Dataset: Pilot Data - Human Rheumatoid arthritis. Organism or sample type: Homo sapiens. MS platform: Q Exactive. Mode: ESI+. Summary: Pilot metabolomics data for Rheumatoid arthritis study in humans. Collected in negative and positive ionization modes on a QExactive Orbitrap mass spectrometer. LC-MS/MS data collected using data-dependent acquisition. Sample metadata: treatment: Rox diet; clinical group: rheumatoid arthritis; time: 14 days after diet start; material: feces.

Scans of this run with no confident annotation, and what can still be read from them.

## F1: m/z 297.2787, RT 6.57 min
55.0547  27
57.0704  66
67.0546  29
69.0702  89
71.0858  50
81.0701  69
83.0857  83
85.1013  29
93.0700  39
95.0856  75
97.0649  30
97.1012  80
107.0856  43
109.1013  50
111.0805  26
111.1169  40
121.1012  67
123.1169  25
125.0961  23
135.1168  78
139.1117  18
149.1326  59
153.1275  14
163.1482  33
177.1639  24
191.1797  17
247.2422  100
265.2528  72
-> A weak lead: FA 18:1 methyl ester, C19H36O2, [M+H]+. Estimated probability 0.65.
Fragment ions: 55.0547 = C4H7+; 57.0704 = C4H9+; 67.0546 = C5H7+; 69.0702 = C5H9+; 71.0858 = C5H11+; 81.0701 = C6H9+; 83.0857 = C6H11+; 85.1013 = C6H13+; 93.0700 = C7H9+; 95.0856 = C7H11+; 97.0649 = C6H9O+; 97.1012 = C7H13+; 107.0856 = C8H11+; 109.1013 = C8H13+; 111.0805 = C7H11O+; 111.1169 = C8H15+; 121.1012 = C9H13+; 123.1169 = C9H15+; 125.0961 = C8H13O+; 135.1168 = C10H15+; 139.1117 = C9H15O+; 149.1326 = C11H17+; 153.1275 = C10H17O+; 163.1482 = C12H19+; 247.2422 = C18H31+ loss of CH6O2; 265.2528 = C18H33O+ loss of CH4O

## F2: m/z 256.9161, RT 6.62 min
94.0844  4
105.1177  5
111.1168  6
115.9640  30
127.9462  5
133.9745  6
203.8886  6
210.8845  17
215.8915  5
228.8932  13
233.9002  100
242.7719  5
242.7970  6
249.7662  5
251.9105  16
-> Reads as inorganic or metal-containing ion. Estimated probability 0.80.

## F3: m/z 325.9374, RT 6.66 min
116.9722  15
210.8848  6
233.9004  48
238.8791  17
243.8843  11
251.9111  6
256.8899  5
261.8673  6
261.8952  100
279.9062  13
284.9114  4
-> Reads as inorganic or metal-containing ion. Estimated probability 0.80.

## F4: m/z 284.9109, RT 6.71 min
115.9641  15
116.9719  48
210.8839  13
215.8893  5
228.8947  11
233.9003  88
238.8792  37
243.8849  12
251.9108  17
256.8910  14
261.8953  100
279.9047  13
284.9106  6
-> Reads as inorganic or metal-containing ion. Estimated probability 0.80.

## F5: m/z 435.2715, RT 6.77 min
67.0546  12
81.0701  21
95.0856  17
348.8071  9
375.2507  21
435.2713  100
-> Ion formula probably C23H40NaO6+. Estimated probability 0.85.
Fragment ions: 67.0546 = C5H7+; 81.0701 = C6H9+; 95.0856 = C7H11+; 375.2507 = C21H36NaO4+ loss of C2H4O2; 435.2713 = C23H40NaO6+ (precursor)

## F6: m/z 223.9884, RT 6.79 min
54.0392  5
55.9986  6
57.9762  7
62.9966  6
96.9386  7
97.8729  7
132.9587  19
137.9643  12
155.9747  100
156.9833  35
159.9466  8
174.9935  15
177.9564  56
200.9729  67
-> Reads as inorganic or metal-containing ion. Estimated probability 0.80.

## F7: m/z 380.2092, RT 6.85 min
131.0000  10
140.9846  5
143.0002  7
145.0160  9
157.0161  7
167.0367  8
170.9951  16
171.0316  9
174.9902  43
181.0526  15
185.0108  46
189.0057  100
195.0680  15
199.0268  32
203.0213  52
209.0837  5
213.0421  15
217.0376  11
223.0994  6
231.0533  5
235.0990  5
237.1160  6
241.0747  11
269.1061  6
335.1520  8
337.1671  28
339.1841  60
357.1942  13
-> Reads as metal adduct ion. Estimated probability 0.87.

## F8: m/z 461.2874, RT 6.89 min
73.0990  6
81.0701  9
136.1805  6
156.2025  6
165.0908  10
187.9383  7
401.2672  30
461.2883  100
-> Likely formula C25H42O6 ([M+Na]+, ion C25H42NaO6+). Estimated probability 0.90.
Fragment ions: 81.0701 = C6H9+; 165.0908 = C10H13O2+; 401.2672 = C23H38NaO4+ loss of C2H4O2; 461.2883 = C25H42NaO6+ (precursor)

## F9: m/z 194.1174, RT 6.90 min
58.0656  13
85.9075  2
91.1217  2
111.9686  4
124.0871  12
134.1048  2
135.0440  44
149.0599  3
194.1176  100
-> Tentatively (4-carboxyphenyl)methyl-trimethylazanium, C[N+](C)(C)Cc1ccc(C(=O)O)cc1 (C11H16NO2, [M]+). Estimated probability 0.55.
Candidates for C11H16NO2 [M]+, with the chance of each: (4-carboxyphenyl)methyl-trimethylazanium, C[N+](C)(C)Cc1ccc(C(=O)O)cc1 (0.55); (3-carboxyphenyl)methyl-trimethylazanium, C[N+](C)(C)Cc1cccc(C(=O)O)c1 (0.06); something else (0.39)
Fragment ions: 58.0656 = C3H8N+; 135.0440 = C8H7O2+ loss of C3H9N; 149.0599 = C9H9O2+ loss of C2H7N; 194.1176 = C11H16NO2+ (precursor)

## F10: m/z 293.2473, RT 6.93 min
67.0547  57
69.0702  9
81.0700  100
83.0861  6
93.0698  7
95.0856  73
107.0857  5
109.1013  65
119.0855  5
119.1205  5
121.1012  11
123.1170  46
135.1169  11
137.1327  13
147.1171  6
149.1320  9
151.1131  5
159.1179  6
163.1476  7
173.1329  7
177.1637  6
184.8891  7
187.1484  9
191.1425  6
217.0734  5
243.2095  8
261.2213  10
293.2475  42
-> Likely the lipid FA 18:3 methyl ester (C19H32O2, [M+H]+). Estimated probability 0.73.
Fragment ions: 67.0547 = C5H7+; 69.0702 = C5H9+; 81.0700 = C6H9+; 83.0861 = C6H11+; 93.0698 = C7H9+; 95.0856 = C7H11+; 107.0857 = C8H11+; 109.1013 = C8H13+; 119.0855 = C9H11+; 121.1012 = C9H13+; 123.1170 = C9H15+; 135.1169 = C10H15+; 137.1327 = C10H17+; 147.1171 = C11H15+; 149.1320 = C11H17+; 159.1179 = C12H15+; 163.1476 = C12H19+; 177.1637 = C13H21+; 191.1425 = C13H19O+; 261.2213 = C18H29O+ loss of CH4O; 293.2475 = C19H33O2+ (precursor)

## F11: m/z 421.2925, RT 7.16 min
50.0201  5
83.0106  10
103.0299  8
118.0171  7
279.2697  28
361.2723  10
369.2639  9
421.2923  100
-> Ion formula probably C23H42NaO5+. This scan alone may not settle the call.

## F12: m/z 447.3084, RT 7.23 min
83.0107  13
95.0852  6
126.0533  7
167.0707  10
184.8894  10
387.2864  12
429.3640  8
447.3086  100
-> Ion formula probably C25H44NaO5+. Estimated probability 0.69.
Fragment ions: 83.0107 = C2H4NaO2+; 95.0852 = C7H11+; 167.0707 = C9H11O3+; 387.2864 = C23H40NaO3+ loss of C2H4O2; 447.3086 = C25H44NaO5+ (precursor)

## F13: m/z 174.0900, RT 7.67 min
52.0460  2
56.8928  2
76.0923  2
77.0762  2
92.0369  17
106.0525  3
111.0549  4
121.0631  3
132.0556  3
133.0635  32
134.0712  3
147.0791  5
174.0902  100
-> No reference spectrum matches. No formula scored well. Neutral losses: HCN to 147.0791. Fragments with one fitting formula: 134.0712 C7H8N3+, 132.0556 C7H6N3+.

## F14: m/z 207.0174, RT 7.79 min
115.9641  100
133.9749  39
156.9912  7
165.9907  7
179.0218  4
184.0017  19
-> Reads as inorganic or metal-containing ion. This scan alone may not settle the call. Estimated probability 0.78.

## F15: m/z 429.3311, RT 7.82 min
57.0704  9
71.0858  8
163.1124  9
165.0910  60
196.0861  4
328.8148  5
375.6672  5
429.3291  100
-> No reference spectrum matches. Candidate ion formulas, none certain: C23H45N2O5+ 0.30. Fragments with one fitting formula: 163.1124 C11H15O+, 71.0858 C5H11+, 57.0704 C4H9+.

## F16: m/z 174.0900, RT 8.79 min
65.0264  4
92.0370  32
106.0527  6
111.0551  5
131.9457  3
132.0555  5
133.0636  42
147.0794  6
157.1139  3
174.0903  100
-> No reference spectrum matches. No formula scored well. Neutral losses: HCN to 147.0794. Fragments with one fitting formula: 132.0555 C7H6N3+.

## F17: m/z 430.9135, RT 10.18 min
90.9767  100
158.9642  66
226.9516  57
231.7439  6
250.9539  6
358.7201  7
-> Reads as salt cluster ion (C6H6O12Na7+). Estimated probability 0.84.

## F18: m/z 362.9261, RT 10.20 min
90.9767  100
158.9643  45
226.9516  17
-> Reads as inorganic or metal-containing ion. Estimated probability 0.80.

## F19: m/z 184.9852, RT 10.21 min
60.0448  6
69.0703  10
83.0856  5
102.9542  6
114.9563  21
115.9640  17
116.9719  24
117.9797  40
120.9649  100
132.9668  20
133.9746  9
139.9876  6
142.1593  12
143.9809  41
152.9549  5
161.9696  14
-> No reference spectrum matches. No formula scored well.
